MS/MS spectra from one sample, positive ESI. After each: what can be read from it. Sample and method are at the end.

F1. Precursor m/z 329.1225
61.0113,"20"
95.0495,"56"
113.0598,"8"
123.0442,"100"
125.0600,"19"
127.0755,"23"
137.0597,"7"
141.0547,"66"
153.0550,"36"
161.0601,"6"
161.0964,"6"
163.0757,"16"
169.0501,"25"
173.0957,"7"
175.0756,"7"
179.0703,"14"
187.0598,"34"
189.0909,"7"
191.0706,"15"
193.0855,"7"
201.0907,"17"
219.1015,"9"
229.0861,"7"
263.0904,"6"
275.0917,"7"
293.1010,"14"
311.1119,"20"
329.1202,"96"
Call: Fragments with one fitting formula: 169.0501 C8H9O4+, 153.0550 C8H9O3+, 141.0547 C7H9O3+, 137.0597 C8H9O2+, 127.0755 C7H11O2+, 125.0600 C7H9O2+, 123.0442 C7H7O2+, 113.0598 C6H9O2+, 95.0495 C6H7O+. Retention 55 s.

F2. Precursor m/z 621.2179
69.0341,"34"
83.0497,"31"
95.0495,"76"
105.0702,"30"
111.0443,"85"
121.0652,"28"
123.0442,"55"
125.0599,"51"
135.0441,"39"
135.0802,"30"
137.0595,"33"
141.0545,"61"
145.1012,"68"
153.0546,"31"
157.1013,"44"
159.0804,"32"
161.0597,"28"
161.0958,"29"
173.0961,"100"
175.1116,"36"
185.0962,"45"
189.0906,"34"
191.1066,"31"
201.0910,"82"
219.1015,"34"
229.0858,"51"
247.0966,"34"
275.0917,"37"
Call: Fragments with one fitting formula: 161.0958 C11H13O+, 157.1013 C12H13+, 153.0546 C8H9O3+, 145.1012 C11H13+, 141.0545 C7H9O3+, 135.0802 C9H11O+, 125.0599 C7H9O2+, 123.0442 C7H7O2+, 121.0652 C8H9O+, 111.0443 C6H7O2+, 105.0702 C8H9+, 95.0495 C6H7O+. Retention 56 s.

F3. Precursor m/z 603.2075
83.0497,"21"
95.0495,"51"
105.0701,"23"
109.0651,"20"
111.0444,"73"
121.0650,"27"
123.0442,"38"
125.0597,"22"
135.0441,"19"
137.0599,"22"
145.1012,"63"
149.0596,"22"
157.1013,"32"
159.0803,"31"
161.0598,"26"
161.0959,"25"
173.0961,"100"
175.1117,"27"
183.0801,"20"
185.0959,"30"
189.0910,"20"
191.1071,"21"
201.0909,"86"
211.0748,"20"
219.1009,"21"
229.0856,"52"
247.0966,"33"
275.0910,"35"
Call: Fragments with one fitting formula: 161.0959 C11H13O+, 157.1013 C12H13+, 145.1012 C11H13+, 137.0599 C8H9O2+, 125.0597 C7H9O2+, 123.0442 C7H7O2+, 121.0650 C8H9O+, 111.0444 C6H7O2+, 109.0651 C7H9O+, 105.0701 C8H9+, 95.0495 C6H7O+. Retention 56 s.

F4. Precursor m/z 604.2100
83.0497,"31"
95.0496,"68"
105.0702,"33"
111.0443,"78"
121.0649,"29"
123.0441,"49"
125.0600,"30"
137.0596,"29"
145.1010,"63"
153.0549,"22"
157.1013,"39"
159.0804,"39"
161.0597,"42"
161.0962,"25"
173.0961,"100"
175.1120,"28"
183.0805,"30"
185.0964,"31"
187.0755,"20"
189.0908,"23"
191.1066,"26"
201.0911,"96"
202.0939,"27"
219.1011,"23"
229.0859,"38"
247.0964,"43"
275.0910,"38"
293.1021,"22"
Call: Fragments with one fitting formula: 157.1013 C12H13+, 153.0549 C8H9O3+, 145.1010 C11H13+, 125.0600 C7H9O2+, 123.0441 C7H7O2+, 121.0649 C8H9O+, 111.0443 C6H7O2+, 105.0702 C8H9+, 95.0496 C6H7O+. Retention 57 s.

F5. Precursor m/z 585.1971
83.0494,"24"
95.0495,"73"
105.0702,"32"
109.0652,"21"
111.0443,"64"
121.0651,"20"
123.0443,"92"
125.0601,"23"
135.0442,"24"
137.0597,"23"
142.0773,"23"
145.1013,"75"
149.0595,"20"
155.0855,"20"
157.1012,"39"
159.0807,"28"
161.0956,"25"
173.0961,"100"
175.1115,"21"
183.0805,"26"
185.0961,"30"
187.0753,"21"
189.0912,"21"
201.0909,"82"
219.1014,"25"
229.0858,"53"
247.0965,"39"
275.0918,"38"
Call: Fragments with one fitting formula: 157.1012 C12H13+, 155.0855 C12H11+, 145.1013 C11H13+, 137.0597 C8H9O2+, 125.0601 C7H9O2+, 123.0443 C7H7O2+, 121.0651 C8H9O+, 111.0443 C6H7O2+, 109.0652 C7H9O+, 105.0702 C8H9+, 95.0495 C6H7O+, 83.0494 C5H7O+. Retention 57 s.

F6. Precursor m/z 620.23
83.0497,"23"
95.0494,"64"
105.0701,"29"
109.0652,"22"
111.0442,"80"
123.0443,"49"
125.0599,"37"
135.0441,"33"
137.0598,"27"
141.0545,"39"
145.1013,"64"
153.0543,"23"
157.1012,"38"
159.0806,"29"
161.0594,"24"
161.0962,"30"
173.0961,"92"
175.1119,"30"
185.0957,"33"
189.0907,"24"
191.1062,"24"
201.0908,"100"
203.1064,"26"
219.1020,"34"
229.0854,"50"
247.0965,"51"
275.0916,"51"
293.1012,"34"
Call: Fragments with one fitting formula: 157.1012 C12H13+, 153.0543 C8H9O3+, 145.1013 C11H13+, 141.0545 C7H9O3+, 137.0598 C8H9O2+, 125.0599 C7H9O2+, 123.0443 C7H7O2+, 111.0442 C6H7O2+, 109.0652 C7H9O+, 105.0701 C8H9+, 95.0494 C6H7O+, 83.0497 C5H7O+. Retention 57 s.

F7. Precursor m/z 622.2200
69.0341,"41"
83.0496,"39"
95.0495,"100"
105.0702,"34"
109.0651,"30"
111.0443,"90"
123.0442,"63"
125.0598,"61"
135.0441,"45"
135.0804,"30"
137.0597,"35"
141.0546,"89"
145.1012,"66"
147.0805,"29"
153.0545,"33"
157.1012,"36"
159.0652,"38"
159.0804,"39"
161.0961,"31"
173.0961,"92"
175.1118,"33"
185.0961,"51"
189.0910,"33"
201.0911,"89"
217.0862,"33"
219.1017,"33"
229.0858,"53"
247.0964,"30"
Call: Ion formula probably C30H37O14+. The selected precursor is its M+1 isotope peak. Estimated probability 0.85. Retention 57 s.

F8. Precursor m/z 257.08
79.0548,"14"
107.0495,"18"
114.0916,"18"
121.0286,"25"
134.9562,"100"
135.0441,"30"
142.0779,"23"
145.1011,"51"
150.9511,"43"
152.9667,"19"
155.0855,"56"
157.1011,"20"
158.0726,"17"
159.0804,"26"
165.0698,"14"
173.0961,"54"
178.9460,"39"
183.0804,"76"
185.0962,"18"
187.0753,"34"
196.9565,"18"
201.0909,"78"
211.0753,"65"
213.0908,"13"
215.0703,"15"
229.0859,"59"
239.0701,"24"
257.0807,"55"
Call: Fragments with one fitting formula: 157.1011 C12H13+, 155.0855 C12H11+, 145.1011 C11H13+, 114.0916 C6H12NO+, 107.0495 C7H7O+. Retention 57 s.

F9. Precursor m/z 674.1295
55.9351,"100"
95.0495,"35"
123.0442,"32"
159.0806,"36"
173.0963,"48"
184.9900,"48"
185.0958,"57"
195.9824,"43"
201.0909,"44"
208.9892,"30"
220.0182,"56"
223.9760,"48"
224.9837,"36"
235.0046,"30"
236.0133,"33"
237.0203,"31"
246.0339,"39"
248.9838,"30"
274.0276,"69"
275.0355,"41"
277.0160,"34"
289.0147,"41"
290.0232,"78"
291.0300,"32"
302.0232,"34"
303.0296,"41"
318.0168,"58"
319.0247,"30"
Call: Fragments with one fitting formula: 123.0442 C7H7O2+, 95.0495 C6H7O+. Retention 58 s.

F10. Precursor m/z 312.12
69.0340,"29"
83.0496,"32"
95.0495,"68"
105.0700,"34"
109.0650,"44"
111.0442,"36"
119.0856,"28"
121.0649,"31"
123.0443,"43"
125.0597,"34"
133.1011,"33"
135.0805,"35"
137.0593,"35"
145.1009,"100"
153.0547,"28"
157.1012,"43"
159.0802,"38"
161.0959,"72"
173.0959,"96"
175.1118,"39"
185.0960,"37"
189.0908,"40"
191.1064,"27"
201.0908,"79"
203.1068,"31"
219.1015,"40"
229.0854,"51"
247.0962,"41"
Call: Fragments with one fitting formula: 173.0959 C12H13O+, 161.0959 C11H13O+, 159.0802 C11H11O+, 157.1012 C12H13+, 153.0547 C8H9O3+, 145.1009 C11H13+, 135.0805 C9H11O+, 133.1011 C10H13+, 125.0597 C7H9O2+, 123.0443 C7H7O2+, 121.0649 C8H9O+, 119.0856 C9H11+, 111.0442 C6H7O2+, 109.0650 C7H9O+, 105.0700 C8H9+, 95.0495 C6H7O+, 83.0496 C5H7O+. Retention 58 s.

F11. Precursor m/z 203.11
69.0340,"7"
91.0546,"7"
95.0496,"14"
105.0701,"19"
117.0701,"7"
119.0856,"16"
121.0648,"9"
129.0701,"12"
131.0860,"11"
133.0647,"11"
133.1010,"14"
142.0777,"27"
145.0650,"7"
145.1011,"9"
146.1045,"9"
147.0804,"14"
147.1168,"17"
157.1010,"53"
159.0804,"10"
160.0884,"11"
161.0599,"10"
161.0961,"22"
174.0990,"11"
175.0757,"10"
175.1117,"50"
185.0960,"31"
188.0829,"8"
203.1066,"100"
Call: No confident match or formula. Retention 58 s.

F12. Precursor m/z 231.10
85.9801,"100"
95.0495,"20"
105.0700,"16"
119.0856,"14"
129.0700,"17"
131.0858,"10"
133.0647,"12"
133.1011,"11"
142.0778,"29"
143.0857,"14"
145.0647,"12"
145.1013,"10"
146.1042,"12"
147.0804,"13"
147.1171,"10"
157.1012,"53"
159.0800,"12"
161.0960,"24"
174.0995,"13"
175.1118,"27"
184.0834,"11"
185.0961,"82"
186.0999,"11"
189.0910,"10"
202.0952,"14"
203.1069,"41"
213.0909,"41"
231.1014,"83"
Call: Fragments with one fitting formula: 157.1012 C12H13+, 147.1171 C11H15+, 145.1013 C11H13+, 143.0857 C11H11+, 133.1011 C10H13+, 131.0858 C10H11+, 129.0700 C10H9+, 119.0856 C9H11+, 105.0700 C8H9+, 95.0495 C6H7O+. Retention 59 s.

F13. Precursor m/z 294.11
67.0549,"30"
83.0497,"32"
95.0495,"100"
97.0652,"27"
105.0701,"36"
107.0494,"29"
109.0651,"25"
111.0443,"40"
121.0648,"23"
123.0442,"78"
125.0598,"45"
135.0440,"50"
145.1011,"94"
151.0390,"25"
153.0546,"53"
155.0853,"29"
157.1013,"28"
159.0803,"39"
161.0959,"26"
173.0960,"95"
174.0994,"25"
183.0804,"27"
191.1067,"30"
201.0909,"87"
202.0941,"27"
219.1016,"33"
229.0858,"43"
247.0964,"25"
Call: Fragments with one fitting formula: 159.0803 C11H11O+, 157.1013 C12H13+, 155.0853 C12H11+, 153.0546 C8H9O3+, 145.1011 C11H13+, 125.0598 C7H9O2+, 123.0442 C7H7O2+, 121.0648 C8H9O+, 111.0443 C6H7O2+, 109.0651 C7H9O+, 107.0494 C7H7O+, 105.0701 C8H9+, 97.0652 C6H9O+, 95.0495 C6H7O+, 83.0497 C5H7O+. Retention 60 s.

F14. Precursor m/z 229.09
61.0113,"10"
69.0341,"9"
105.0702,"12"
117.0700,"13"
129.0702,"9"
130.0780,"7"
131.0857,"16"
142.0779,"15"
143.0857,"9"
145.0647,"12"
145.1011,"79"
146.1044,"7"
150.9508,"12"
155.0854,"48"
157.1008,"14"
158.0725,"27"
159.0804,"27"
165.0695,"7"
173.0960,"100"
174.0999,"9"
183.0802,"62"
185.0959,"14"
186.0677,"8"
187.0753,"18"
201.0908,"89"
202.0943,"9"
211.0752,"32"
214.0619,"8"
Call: Fragments with one fitting formula: 157.1008 C12H13+, 155.0854 C12H11+, 105.0702 C8H9+. Retention 60 s.

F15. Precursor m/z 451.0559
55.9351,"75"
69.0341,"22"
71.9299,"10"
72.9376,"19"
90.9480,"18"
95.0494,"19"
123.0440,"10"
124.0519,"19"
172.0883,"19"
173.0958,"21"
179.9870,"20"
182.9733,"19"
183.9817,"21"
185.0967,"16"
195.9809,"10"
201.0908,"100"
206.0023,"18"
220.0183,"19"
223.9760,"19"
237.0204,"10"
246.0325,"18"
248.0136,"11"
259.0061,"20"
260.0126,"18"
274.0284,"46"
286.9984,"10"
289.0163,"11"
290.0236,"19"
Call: Fragments with one fitting formula: 173.0958 C12H13O+, 123.0440 C7H7O2+, 95.0494 C6H7O+. Retention 61 s.

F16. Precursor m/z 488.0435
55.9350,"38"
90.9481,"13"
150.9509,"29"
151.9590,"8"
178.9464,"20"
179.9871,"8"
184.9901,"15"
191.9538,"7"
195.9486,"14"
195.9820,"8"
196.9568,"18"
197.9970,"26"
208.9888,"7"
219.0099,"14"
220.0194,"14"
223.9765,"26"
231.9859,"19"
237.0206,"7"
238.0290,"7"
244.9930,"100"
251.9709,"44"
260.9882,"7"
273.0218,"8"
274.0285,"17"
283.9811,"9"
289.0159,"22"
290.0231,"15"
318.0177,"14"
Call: Likely iron adduct ion: FeC18H24O10S+. Estimated probability 0.59. Retention 63 s.

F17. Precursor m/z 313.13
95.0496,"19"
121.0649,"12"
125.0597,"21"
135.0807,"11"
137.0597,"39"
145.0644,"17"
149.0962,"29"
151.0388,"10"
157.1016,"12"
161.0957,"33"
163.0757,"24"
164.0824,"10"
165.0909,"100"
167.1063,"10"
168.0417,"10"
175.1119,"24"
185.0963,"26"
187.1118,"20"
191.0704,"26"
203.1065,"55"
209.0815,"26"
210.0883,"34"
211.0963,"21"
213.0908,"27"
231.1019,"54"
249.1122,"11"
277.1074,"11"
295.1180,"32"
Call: Fragments with one fitting formula: 161.0957 C11H13O+, 157.1016 C12H13+, 149.0962 C10H13O+, 145.0644 C10H9O+, 137.0597 C8H9O2+, 135.0807 C9H11O+, 125.0597 C7H9O2+, 121.0649 C8H9O+, 95.0496 C6H7O+. Retention 67 s.

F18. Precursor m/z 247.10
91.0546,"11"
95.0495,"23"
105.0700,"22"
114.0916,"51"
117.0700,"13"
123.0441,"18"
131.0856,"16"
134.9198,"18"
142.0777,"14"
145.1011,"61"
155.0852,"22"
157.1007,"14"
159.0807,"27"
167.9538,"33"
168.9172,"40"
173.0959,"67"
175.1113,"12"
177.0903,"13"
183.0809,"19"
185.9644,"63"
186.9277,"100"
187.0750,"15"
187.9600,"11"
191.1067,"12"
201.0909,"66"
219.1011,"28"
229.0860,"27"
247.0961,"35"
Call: Fragments with one fitting formula: 155.0852 C12H11+, 145.1011 C11H13+, 131.0856 C10H11+, 117.0700 C9H9+, 105.0700 C8H9+, 95.0495 C6H7O+, 91.0546 C7H7+. Retention 69 s.

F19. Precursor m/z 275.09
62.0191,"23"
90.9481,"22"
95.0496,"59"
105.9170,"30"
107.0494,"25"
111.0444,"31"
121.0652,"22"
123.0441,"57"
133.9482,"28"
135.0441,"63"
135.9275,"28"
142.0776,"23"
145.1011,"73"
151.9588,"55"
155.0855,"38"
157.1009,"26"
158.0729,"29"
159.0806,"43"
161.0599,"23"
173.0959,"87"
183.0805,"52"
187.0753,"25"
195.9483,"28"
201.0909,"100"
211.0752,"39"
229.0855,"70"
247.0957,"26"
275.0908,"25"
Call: Fragments with one fitting formula: 157.1009 C12H13+, 155.0855 C12H11+, 145.1011 C11H13+, 123.0441 C7H7O2+, 121.0652 C8H9O+, 111.0444 C6H7O2+, 107.0494 C7H7O+, 95.0496 C6H7O+. Retention 70 s.

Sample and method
Species: Euphorbiaceae
Instrument: Q-Exactive Plus
Preparation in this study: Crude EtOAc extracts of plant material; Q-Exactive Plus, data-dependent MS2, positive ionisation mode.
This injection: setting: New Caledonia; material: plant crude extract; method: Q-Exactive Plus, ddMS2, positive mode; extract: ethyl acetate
Data set: New Caledonian Euphorbiaceae part1
